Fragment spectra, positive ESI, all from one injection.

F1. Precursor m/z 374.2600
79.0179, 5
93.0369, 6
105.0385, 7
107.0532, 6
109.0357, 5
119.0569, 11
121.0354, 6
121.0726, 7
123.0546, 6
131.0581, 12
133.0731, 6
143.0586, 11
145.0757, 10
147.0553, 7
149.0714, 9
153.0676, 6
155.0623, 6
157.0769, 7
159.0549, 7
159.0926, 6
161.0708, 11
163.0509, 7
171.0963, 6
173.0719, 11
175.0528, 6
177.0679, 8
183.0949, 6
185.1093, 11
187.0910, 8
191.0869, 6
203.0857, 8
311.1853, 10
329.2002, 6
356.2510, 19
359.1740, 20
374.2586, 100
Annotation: By mass alone: 145.0757 C9H9N2+, 79.0179 C5H3O+. Retention 0.6 min.

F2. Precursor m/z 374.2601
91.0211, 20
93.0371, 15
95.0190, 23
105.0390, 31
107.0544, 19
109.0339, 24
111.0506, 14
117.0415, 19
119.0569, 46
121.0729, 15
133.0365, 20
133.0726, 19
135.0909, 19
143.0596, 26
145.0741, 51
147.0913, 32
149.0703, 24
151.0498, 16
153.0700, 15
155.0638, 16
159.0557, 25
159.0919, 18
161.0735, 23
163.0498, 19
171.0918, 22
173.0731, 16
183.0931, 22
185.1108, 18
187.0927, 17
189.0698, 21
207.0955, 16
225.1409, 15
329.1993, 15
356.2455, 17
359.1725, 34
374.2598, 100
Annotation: By mass alone: 163.0498 C8H7N2O2+, 151.0498 C7H7N2O2+. Retention 0.6 min.

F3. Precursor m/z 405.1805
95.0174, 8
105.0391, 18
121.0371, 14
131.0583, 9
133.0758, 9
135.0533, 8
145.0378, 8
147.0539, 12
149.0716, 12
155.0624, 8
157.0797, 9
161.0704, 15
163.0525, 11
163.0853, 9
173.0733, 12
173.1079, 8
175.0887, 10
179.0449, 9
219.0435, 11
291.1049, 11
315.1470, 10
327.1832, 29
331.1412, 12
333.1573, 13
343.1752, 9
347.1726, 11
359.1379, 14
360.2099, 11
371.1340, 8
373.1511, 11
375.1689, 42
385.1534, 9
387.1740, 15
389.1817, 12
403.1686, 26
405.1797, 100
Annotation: Tentative composition C24H25N2O4+. This scan alone may not settle the call. Retention 0.6 min.

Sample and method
Source: Sarcophyton glaucum
Mass spectrometer: maXis
This injection: method: C18 reverse phase, ESI positive, maXis; material: soft coral, dried; extract: dichloromethane-methanol (1:1); setting: marine, 5-30 m depth
Title: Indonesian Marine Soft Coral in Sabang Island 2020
